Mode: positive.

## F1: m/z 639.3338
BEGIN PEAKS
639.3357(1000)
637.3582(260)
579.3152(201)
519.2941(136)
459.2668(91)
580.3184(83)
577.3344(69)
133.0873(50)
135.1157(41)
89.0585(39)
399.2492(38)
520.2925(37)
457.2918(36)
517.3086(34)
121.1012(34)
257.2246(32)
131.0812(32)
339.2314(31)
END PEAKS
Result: Ion formula probably C31H52NaO12+. A better scan would help confirm this. Estimated probability 0.81. Elutes at 6.5 min.
Fragment ions: 89.0585 C4H9O2+; 121.1012 C9H13+; 135.1157 C10H15+; 339.2314 C23H31O2+; 399.2492 C23H36NaO4+; 577.3344 C30H50NaO9+; 639.3357 C31H52NaO12+ (precursor)

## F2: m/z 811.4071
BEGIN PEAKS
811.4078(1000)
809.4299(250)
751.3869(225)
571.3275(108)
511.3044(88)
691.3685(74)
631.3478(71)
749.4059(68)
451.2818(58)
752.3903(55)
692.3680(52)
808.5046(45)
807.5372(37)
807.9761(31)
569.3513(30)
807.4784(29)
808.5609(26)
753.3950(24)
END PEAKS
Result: Ion formula probably C41H63O16+. A better scan would help confirm this. Estimated probability 0.82. Elutes at 6.5 min.
Candidates for C41H62O16 [M+H]+, with the chance of each: 0.05 CCOCC1C2(C)CCC3C(C)(C(OC(C)=O)C(OC(C)=O)C4(C)C3(O)CC(C)C3OC34C(=O)OC)C2C(OC(C)=O)C(OC(C)=O)C1(COC)C(C)OC(C)=O; 0.05 CCOCC1(C(C)OC(C)=O)C(OC(C)=O)C(OC(C)=O)C2C(C)(CCC3C2(C)C(OC(C)=O)C(OC(C)=O)C2(C)C3(O)CC(C)C3OC32C(=O)OC)C1COC; 0.90 not listed
Fragment ions: 451.2818 C29H39O4+; 511.3044 C31H43O6+; 569.3513 C27H53O12+; 571.3275 C33H47O8+; 631.3478 C35H51O10+; 691.3685 C37H55O12+; 749.4059 C40H61O13+; 751.3869 C39H59O14+; 811.4078 C41H63O16+ (precursor)

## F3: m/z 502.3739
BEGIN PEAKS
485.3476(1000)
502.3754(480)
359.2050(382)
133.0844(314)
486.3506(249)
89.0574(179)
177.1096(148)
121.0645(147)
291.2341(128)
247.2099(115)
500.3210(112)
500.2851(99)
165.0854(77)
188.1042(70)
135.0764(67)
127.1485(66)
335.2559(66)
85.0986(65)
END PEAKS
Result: The ion is C27H52NO7+. A better scan would help confirm this. Estimated probability 0.90. Elutes at 6.4 min.
Candidates for C27H48O7 [M+NH4]+, with the chance of each: 0.31 CCCCCCCCCc1ccc(OCCOCCOCCOCCOCCOCCO)cc1; 0.04 CCCCCCCCCc1ccccc1OCCOCCOCCOCCOCCOCCO; 0.65 not listed
Fragment ions: 121.0645 C8H9O+; 127.1485 C9H19+; 359.2050 C18H31O7+; 485.3476 C27H49O7+; 502.3754 C27H52NO7+ (precursor)

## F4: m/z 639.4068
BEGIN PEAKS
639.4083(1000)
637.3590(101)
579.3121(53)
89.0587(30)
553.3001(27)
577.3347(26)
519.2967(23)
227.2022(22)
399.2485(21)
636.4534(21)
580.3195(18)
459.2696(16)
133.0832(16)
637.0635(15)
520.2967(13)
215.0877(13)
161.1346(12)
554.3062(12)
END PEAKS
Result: Ion formula probably C35H59O10+. A better scan would help confirm this. Elutes at 6.4 min.

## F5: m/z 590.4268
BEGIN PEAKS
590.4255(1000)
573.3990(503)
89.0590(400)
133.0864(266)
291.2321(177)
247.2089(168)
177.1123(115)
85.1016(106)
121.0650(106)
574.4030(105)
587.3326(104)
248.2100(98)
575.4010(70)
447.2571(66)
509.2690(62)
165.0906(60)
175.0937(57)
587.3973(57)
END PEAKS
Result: C31H60NO9+; most likely C31H56O9 as [M+NH4]+. No structure assigned. Estimated probability 0.75. Elutes at 6.4 min.
Candidates for C31H56O9 [M+NH4]+, with the chance of each: 0.19 CCCCCCC(C)(C)c1ccc(OCCOCCOCCOCCOCCOCCOCCOCCO)cc1; 0.18 CCCCCCCCCc1ccc(OCCOCCOCCOCCOCCOCCOCCOCCO)cc1; 0.63 not listed
Fragment ions: 85.1016 C6H13+; 121.0650 C8H9O+; 165.0906 C10H13O2+; 291.2321 C19H31O2+; 447.2571 C22H39O9+; 573.3990 C31H57O9+; 590.4255 C31H60NO9+ (precursor)

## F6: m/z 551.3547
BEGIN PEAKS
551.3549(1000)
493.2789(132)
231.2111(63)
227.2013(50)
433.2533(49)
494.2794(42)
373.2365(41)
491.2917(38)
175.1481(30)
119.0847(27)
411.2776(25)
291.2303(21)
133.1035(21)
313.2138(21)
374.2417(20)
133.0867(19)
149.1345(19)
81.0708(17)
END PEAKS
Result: Ion formula probably C31H51O8+. A better scan would help confirm this. Estimated probability 0.74. Elutes at 6.4 min.
Fragment ions: 119.0847 C9H11+; 175.1481 C13H19+; 227.2013 C14H27O2+; 231.2111 C17H27+; 291.2303 C19H31O2+; 313.2138 C21H29O2+; 373.2365 C23H33O4+; 493.2789 C27H41O8+; 551.3549 C31H51O8+ (precursor)

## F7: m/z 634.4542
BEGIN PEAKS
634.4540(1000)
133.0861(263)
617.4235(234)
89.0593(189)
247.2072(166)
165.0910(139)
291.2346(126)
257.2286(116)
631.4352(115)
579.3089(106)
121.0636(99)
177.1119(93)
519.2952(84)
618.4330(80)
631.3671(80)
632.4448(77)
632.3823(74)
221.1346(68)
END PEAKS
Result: [M+NH4]+ of C33H60O10; best candidate, uncertain: Nonoxynol-9, CCCCCCCCCc1ccc(OCCOCCOCCOCCOCCOCCOCCOCCOCCO)cc1. Estimated probability 0.65. Elutes at 6.4 min.
Candidates for C33H60O10 [M+NH4]+, with the chance of each: 0.65 Nonoxynol-9, CCCCCCCCCc1ccc(OCCOCCOCCOCCOCCOCCOCCOCCOCCO)cc1; 0.05 CCC(C)CC(C)(CC)c1ccc(OCCOCCOCCOCCOCCOCCOCCOCCOCCO)cc1; 0.05 CCC(C)CCC(CC)c1ccc(OCCOCCOCCOCCOCCOCCOCCOCCOCCO)cc1; 0.03 CCCCCCC(C)(C)c1ccc(OCCOCCOCCOCCOCCOCCOCCOCCOCCO)cc1; 0.22 not listed
Fragment ions: 89.0593 C4H9O2+; 121.0636 C8H9O+; 165.0910 C10H13O2+; 177.1119 C8H17O4+; 617.4235 C33H61O10+; 634.4540 C33H64NO10+ (precursor)

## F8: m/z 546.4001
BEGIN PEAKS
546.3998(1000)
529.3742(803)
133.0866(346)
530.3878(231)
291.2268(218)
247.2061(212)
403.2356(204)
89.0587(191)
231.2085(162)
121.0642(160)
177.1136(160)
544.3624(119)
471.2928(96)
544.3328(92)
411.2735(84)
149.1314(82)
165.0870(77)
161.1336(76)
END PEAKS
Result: Tentatively CCCCCCCCCc1ccc(OCCOCCOCCOCCOCCOCCOCCO)cc1 or a related isomer (C29H52O8, [M+NH4]+). Estimated probability 0.51. Elutes at 6.4 min.
Candidates for C29H52O8 [M+NH4]+, with the chance of each: 0.21 CCCCCCC(C)(C)c1ccc(OCCOCCOCCOCCOCCOCCOCCO)cc1; 0.12 CCCCCCCCCc1ccc(OCCOCCOCCOCCOCCOCCOCCO)cc1; 0.67 not listed
Fragment ions: 121.0642 C8H9O+; 149.1314 C11H17+; 247.2061 C17H27O+; 529.3742 C29H53O8+; 546.3998 C29H56NO8+ (precursor)

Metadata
Organism or sample type: Homo sapiens
MS platform: maXis impact HD
Preparation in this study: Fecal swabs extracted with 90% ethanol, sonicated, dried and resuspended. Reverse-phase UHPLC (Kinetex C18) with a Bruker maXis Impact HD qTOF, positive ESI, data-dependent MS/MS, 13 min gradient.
Material: stool (fecal swab)
Method: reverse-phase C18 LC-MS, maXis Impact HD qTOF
Extract: 90% ethanol-water
Dataset: American Gut Phase 1 - Metabolomics
